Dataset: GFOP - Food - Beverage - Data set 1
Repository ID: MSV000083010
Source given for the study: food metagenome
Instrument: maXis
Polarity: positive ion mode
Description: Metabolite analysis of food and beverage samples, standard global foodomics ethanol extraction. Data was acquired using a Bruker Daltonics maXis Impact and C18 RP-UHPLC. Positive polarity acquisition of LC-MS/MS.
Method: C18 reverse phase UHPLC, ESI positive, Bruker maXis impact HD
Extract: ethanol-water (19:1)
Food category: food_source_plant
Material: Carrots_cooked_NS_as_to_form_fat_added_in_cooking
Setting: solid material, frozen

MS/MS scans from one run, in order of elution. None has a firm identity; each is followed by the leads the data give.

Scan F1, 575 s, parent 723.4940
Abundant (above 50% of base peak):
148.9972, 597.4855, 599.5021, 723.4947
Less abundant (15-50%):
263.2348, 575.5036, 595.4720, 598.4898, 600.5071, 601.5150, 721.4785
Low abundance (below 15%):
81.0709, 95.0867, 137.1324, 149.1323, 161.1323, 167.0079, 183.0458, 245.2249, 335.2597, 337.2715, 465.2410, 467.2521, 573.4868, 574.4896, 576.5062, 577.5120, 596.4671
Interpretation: Tentatively 1-palmitoyl-2-linoleoyl-glycero-3-phosphoethanol, CCCCCC=CCC=CCCCCCCCC(=O)OC(COC(=O)CCCCCCCCCCCCCCC)COP(=O)(O)OCC or a related isomer (C39H73O8P, [M+Na]+). Likely class: Glycerophospholipids. This ion alone may not settle the call.
Peak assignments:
137.1324 = C10H17+
148.9972 = C2H7NaO4P+
149.1323 = C11H17+
161.1323 = C12H17+
167.0079 = C2H9NaO5P+
467.2521 = C23H41NaO6P+
575.5036 = C37H67O4+
599.5021 = C37H68NaO4+
601.5150 = C37H70NaO4+
723.4947 = precursor

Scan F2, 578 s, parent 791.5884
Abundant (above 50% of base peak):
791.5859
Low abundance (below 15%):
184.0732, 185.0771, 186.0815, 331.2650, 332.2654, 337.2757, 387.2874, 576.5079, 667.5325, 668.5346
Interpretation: Best ion formula, uncertain: C42H84N2O9P+. This ion alone may not settle the call.
Peak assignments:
184.0732 = C5H15NO4P+
387.2874 = C25H39O3+
576.5079 = C33H71NO4P+
667.5325 = C39H74NO5P+•
791.5859 = precursor

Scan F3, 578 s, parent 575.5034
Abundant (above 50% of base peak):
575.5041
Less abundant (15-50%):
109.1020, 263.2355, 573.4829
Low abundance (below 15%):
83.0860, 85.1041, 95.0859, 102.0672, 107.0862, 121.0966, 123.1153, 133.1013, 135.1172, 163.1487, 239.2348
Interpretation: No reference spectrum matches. No confident formula. Fragments with one fitting formula: 163.1487 C12H19+, 135.1172 C10H15+, 133.1013 C10H13+, 121.0966 C4H13N2O2+, 107.0862 C8H11+, 95.0859 C7H11+, 83.0860 C6H11+.

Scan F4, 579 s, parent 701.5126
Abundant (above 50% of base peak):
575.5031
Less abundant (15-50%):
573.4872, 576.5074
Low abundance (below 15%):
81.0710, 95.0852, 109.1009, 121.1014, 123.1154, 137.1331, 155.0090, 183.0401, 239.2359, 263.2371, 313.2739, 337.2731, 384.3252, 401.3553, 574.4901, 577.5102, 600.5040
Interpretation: Tentatively 1-palmitoyl-2-linoleoyl-glycero-3-phosphoethanol, CCCCCC=CCC=CCCCCCCCC(=O)OC(COC(=O)CCCCCCCCCCCCCCC)COP(=O)(O)OCC or a related isomer (C39H73O8P, [M+H]+). Likely class: Glycerophospholipids.
Peak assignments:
95.0852 = C7H11+
109.1009 = C8H13+
239.2359 = C16H31O+
263.2371 = C18H31O+
313.2739 = C19H37O3+
337.2731 = C21H37O3+
573.4872 = C37H65O4+
575.5031 = C37H67O4+
Ranked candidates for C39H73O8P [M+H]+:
1-palmitoyl-2-linoleoyl-glycero-3-phosphoethanol, CCCCCC=CCC=CCCCCCCCC(=O)OC(COC(=O)CCCCCCCCCCCCCCC)COP(=O)(O)OCC, p=0.55
CCCCCC=CCC=CCCCCCCCC(=O)OCC(COP(=O)(O)OCC)OC(=O)CCCCCCCCCCCCCCC, p=0.13
CCCCCC=CCC=CCCCCCCCC(=O)OC(COC(=O)C(C)CCCCCCCCCCCCC)COP(=O)(O)OCC, p=0.03
other, p=0.29

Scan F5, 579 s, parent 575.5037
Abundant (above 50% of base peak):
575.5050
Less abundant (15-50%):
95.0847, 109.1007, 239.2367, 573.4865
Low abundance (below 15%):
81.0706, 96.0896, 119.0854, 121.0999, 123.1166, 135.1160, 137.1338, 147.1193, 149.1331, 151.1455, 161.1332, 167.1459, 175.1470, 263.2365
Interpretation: Best ion formula, uncertain: C37H67O4+.
Peak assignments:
81.0706 = C6H9+
95.0847 = C7H11+
109.1007 = C8H13+
119.0854 = C9H11+
121.0999 = C9H13+
123.1166 = C9H15+
135.1160 = C10H15+
149.1331 = C11H17+
175.1470 = C13H19+
239.2367 = C16H31O+
263.2365 = C18H31O+
575.5050 = precursor

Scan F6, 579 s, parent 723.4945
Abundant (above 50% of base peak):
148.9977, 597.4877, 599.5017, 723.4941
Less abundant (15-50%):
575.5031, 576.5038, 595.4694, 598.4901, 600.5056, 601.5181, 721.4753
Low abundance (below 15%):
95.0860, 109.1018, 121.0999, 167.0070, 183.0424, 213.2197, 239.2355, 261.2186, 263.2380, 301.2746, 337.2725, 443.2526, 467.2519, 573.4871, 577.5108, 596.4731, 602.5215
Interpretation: Tentatively CCCCCC=CCC=CCCCCCCCC(=O)OCC(COP(=O)(O)OCC)OC(=O)CCCCCCCCCCCCCCC or a related isomer (C39H73O8P, [M+Na]+). Likely class: Glycerophospholipids.
Peak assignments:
95.0860 = C7H11+
109.1018 = C8H13+
148.9977 = C2H7NaO4P+
167.0070 = C2H9NaO5P+
213.2197 = C14H29O+
239.2355 = C16H31O+
261.2186 = C16H30NaO+
301.2746 = C18H37O3+
467.2519 = C23H41NaO6P+
599.5017 = C37H68NaO4+
601.5181 = C37H70NaO4+
723.4941 = precursor
Ranked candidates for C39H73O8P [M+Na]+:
1-palmitoyl-2-linoleoyl-glycero-3-phosphoethanol, CCCCCC=CCC=CCCCCCCCC(=O)OC(COC(=O)CCCCCCCCCCCCCCC)COP(=O)(O)OCC, p=0.30
CCCCCC=CCC=CCCCCCCCC(=O)OCC(COP(=O)(O)OCC)OC(=O)CCCCCCCCCCCCCCC, p=0.20
CCCCCC=CCC=CCCCCCCCC(=O)OC(COC(=O)C(C)CCCCCCCCCCCCC)COP(=O)(O)OCC, p=0.04
other, p=0.46

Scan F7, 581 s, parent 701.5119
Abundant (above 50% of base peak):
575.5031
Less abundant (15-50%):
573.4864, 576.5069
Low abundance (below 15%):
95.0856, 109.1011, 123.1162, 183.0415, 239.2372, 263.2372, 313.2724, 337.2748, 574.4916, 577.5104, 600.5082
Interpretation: Tentatively 1-palmitoyl-2-linoleoyl-glycero-3-phosphoethanol, CCCCCC=CCC=CCCCCCCCC(=O)OC(COC(=O)CCCCCCCCCCCCCCC)COP(=O)(O)OCC or a related isomer (C39H73O8P, [M+H]+). Likely class: Glycerophospholipids.
Peak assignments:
95.0856 = C7H11+
109.1011 = C8H13+
183.0415 = C5H12O5P+
239.2372 = C16H31O+
263.2372 = C18H31O+
313.2724 = C19H37O3+
337.2748 = C21H37O3+
573.4864 = C37H65O4+
575.5031 = C37H67O4+
Ranked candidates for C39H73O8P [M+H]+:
1-palmitoyl-2-linoleoyl-glycero-3-phosphoethanol, CCCCCC=CCC=CCCCCCCCC(=O)OC(COC(=O)CCCCCCCCCCCCCCC)COP(=O)(O)OCC, p=0.56
CCCCCC=CCC=CCCCCCCCC(=O)OCC(COP(=O)(O)OCC)OC(=O)CCCCCCCCCCCCCCC, p=0.13
CCCCCC=CCC=CCCCCCCCC(=O)OC(COC(=O)C(C)CCCCCCCCCCCCC)COP(=O)(O)OCC, p=0.03
other, p=0.28

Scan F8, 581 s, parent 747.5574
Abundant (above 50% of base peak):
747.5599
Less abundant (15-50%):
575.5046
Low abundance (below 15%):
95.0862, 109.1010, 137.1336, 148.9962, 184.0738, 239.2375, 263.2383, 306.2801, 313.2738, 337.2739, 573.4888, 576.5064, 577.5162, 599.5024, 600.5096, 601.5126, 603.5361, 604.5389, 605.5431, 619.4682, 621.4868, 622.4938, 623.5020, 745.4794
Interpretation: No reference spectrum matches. No confident formula. Fragments with one fitting formula: 109.1010 C8H13+, 95.0862 C7H11+.

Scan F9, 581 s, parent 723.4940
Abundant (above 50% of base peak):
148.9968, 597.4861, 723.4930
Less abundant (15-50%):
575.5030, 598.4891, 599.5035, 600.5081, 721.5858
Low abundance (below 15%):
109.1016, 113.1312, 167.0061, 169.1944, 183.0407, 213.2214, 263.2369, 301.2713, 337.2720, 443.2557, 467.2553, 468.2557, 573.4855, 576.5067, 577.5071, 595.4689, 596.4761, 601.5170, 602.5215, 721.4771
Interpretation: Best ion formula, uncertain: C39H73NaO8P+. This ion alone may not settle the call.
Peak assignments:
113.1312 = C8H17+
148.9968 = C2H7NaO4P+
169.1944 = C12H25+
213.2214 = C14H29O+
263.2369 = C18H31O+
301.2713 = C18H37O3+
443.2557 = C23H40O6P+
601.5170 = C37H70NaO4+
723.4930 = precursor

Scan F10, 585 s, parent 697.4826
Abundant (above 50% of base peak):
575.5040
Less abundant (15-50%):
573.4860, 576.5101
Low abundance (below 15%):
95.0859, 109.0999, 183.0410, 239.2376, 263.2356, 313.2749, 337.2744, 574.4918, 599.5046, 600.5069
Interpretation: Ion C39H70O8P+, likely [M+H]+ of C39H69O8P; structure open. Likely class: Glycerophospholipids. This scan alone may not settle the call.
Peak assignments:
183.0410 = C5H12O5P+
239.2376 = C16H31O+
263.2356 = C18H31O+
313.2749 = C19H37O3+
337.2744 = C21H37O3+
573.4860 = C37H65O4+
575.5040 = C37H67O4+
599.5046 = C39H67O4+ loss of H3PO4

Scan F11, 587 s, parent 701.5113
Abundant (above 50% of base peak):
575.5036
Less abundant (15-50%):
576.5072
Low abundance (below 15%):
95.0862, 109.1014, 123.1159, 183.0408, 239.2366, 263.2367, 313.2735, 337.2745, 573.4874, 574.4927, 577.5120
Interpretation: Tentatively 1-palmitoyl-2-linoleoyl-glycero-3-phosphoethanol, CCCCCC=CCC=CCCCCCCCC(=O)OC(COC(=O)CCCCCCCCCCCCCCC)COP(=O)(O)OCC or a related isomer (C39H73O8P, [M+H]+). Likely class: Glycerophospholipids.
Peak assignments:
183.0408 = C5H12O5P+
239.2366 = C16H31O+
263.2367 = C18H31O+
313.2735 = C19H37O3+
337.2745 = C21H37O3+
573.4874 = C37H65O4+
575.5036 = C37H67O4+
Ranked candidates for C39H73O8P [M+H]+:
1-palmitoyl-2-linoleoyl-glycero-3-phosphoethanol, CCCCCC=CCC=CCCCCCCCC(=O)OC(COC(=O)CCCCCCCCCCCCCCC)COP(=O)(O)OCC, p=0.56
CCCCCC=CCC=CCCCCCCCC(=O)OCC(COP(=O)(O)OCC)OC(=O)CCCCCCCCCCCCCCC, p=0.13
CCCCCC=CCC=CCCCCCCCC(=O)OC(COC(=O)C(C)CCCCCCCCCCCCC)COP(=O)(O)OCC, p=0.03
other, p=0.28

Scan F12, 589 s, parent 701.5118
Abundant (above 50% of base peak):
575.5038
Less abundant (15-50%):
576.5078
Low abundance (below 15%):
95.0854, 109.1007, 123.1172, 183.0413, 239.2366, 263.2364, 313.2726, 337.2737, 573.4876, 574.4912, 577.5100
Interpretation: Tentatively 1-palmitoyl-2-linoleoyl-glycero-3-phosphoethanol, CCCCCC=CCC=CCCCCCCCC(=O)OC(COC(=O)CCCCCCCCCCCCCCC)COP(=O)(O)OCC or a related isomer (C39H73O8P, [M+H]+). Likely class: Glycerophospholipids.
Peak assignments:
183.0413 = C5H12O5P+
239.2366 = C16H31O+
263.2364 = C18H31O+
313.2726 = C19H37O3+
337.2737 = C21H37O3+
573.4876 = C37H65O4+
575.5038 = C37H67O4+
Ranked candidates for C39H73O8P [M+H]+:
1-palmitoyl-2-linoleoyl-glycero-3-phosphoethanol, CCCCCC=CCC=CCCCCCCCC(=O)OC(COC(=O)CCCCCCCCCCCCCCC)COP(=O)(O)OCC, p=0.56
CCCCCC=CCC=CCCCCCCCC(=O)OCC(COP(=O)(O)OCC)OC(=O)CCCCCCCCCCCCCCC, p=0.13
CCCCCC=CCC=CCCCCCCCC(=O)OC(COC(=O)C(C)CCCCCCCCCCCCC)COP(=O)(O)OCC, p=0.03
other, p=0.28

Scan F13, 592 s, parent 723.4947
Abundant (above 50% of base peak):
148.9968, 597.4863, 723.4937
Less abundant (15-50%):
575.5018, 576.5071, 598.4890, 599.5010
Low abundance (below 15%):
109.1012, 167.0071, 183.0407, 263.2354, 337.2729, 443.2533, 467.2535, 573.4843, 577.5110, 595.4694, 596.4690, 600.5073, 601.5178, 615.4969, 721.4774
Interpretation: Tentatively CCCCCC=CCC=CCCCCCCCC(=O)OCC(COP(=O)(O)OCC)OC(=O)CCCCCCCCCCCCCCC or a related isomer (C39H73O8P, [M+Na]+). Likely class: Glycerophospholipids.
Peak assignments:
148.9968 = C2H7NaO4P+
167.0071 = C2H9NaO5P+
337.2729 = C21H37O3+
467.2535 = C23H41NaO6P+
599.5010 = C37H68NaO4+
601.5178 = C37H70NaO4+
723.4937 = precursor
Ranked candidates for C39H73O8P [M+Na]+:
1-palmitoyl-2-linoleoyl-glycero-3-phosphoethanol, CCCCCC=CCC=CCCCCCCCC(=O)OC(COC(=O)CCCCCCCCCCCCCCC)COP(=O)(O)OCC, p=0.30
CCCCCC=CCC=CCCCCCCCC(=O)OCC(COP(=O)(O)OCC)OC(=O)CCCCCCCCCCCCCCC, p=0.20
CCCCCC=CCC=CCCCCCCCC(=O)OC(COC(=O)C(C)CCCCCCCCCCCCC)COP(=O)(O)OCC, p=0.04
other, p=0.46

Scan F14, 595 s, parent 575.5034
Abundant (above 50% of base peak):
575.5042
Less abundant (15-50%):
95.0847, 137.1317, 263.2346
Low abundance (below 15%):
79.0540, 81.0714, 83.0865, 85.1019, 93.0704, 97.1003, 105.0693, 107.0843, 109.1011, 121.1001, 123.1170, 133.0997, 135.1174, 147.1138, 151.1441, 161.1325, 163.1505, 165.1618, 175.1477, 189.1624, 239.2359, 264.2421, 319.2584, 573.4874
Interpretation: Ion C37H67O4+, likely [M+H-H2O]+ of C37H68O5; structure open. Likely class: Glycerolipids.
Peak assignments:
79.0540 = C6H7+
85.1019 = C6H13+
93.0704 = C7H9+
95.0847 = C7H11+
97.1003 = C7H13+
105.0693 = C8H9+
109.1011 = C8H13+
121.1001 = C9H13+
123.1170 = C9H15+
135.1174 = C10H15+
137.1317 = C10H17+
161.1325 = C12H17+
175.1477 = C13H19+
189.1624 = C14H21+
239.2359 = C16H31O+
575.5042 = precursor

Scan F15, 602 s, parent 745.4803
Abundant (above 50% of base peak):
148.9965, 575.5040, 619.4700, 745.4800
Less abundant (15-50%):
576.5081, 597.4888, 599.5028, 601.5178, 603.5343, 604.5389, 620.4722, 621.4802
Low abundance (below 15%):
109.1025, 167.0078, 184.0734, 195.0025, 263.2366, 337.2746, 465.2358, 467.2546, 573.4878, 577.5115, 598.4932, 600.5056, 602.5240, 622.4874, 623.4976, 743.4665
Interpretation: Ion C41H71NaO8P+, likely [M+Na]+ of C41H71O8P; structure open. This scan alone may not settle the call.
Peak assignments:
148.9965 = C2H7NaO4P+
167.0078 = C2H9NaO5P+
184.0734 = C9H12O4+•
195.0025 = C3H9NaO6P+
263.2366 = C18H31O+
337.2746 = C21H37O3+
465.2358 = C23H39NaO6P+
573.4878 = C37H65O4+
575.5040 = C37H67O4+
597.4888 = C39H65O4+
603.5343 = C39H71O4+
623.4976 = C39H68NaO4+
745.4800 = precursor
Ranked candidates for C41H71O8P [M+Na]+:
CCC=CCC=CCC=CCCCCCCCC(=O)OC(COC(=O)CCCCCCCC=CCC=CCCCCC)COP(=O)(O)OCC, p=0.30
other, p=0.70

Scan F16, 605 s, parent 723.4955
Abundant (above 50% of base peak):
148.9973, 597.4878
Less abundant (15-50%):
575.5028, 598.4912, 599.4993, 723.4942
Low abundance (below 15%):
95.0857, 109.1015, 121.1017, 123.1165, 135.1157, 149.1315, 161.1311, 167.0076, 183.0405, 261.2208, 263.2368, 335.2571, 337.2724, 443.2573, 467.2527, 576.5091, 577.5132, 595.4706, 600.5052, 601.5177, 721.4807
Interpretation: Ion C39H73NaO8P+, likely [M+Na]+ of C39H73O8P; structure open. This ion alone may not settle the call.
Peak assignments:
95.0857 = C7H11+
109.1015 = C8H13+
121.1017 = C9H13+
123.1165 = C9H15+
135.1157 = C10H15+
148.9973 = C2H7NaO4P+
167.0076 = C2H9NaO5P+
261.2208 = C18H29O+
263.2368 = C18H31O+
335.2571 = C21H35O3+
467.2527 = C23H41NaO6P+
597.4878 = C32H70O7P+
599.4993 = C37H68NaO4+
601.5177 = C37H70NaO4+
723.4942 = precursor

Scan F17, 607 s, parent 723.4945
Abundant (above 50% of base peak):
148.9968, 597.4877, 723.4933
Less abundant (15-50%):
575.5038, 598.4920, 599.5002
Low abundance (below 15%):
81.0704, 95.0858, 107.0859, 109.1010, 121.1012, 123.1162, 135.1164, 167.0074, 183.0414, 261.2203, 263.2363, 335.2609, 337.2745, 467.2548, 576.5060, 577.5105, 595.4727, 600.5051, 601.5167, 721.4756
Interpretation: Tentatively CCCCCC=CCC=CCCCCCCCC(=O)OCC(COP(=O)(O)OCC)OC(=O)CCCCCCCCCCCCCCC or a related isomer (C39H73O8P, [M+Na]+). Likely class: Glycerophospholipids.
Peak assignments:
95.0858 = C7H11+
109.1010 = C8H13+
121.1012 = C9H13+
135.1164 = C10H15+
148.9968 = C2H7NaO4P+
167.0074 = C2H9NaO5P+
261.2203 = C18H29O+
263.2363 = C18H31O+
337.2745 = C21H37O3+
467.2548 = C23H41NaO6P+
575.5038 = C37H67O4+
599.5002 = C37H68NaO4+
601.5167 = C37H70NaO4+
723.4933 = precursor
Ranked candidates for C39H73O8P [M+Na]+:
1-palmitoyl-2-linoleoyl-glycero-3-phosphoethanol, CCCCCC=CCC=CCCCCCCCC(=O)OC(COC(=O)CCCCCCCCCCCCCCC)COP(=O)(O)OCC, p=0.30
CCCCCC=CCC=CCCCCCCCC(=O)OCC(COP(=O)(O)OCC)OC(=O)CCCCCCCCCCCCCCC, p=0.20
CCCCCC=CCC=CCCCCCCCC(=O)OC(COC(=O)C(C)CCCCCCCCCCCCC)COP(=O)(O)OCC, p=0.04
other, p=0.46

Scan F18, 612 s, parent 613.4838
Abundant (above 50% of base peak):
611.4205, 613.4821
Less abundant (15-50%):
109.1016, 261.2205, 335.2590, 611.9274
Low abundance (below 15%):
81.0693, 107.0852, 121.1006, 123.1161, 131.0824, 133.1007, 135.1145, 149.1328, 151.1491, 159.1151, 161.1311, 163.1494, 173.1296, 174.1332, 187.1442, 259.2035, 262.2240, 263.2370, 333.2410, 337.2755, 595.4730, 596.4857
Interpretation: Composition C39H65O5+; not identified further.

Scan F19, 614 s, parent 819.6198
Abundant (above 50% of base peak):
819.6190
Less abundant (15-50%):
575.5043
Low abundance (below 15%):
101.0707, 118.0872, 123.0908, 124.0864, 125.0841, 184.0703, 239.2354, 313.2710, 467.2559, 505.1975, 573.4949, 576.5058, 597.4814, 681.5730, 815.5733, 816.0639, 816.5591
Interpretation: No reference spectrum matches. No confident formula. Fragments with one fitting formula: 124.0864 C6H10N3+, 123.0908 C7H11N2+, 101.0707 C4H9N2O+.
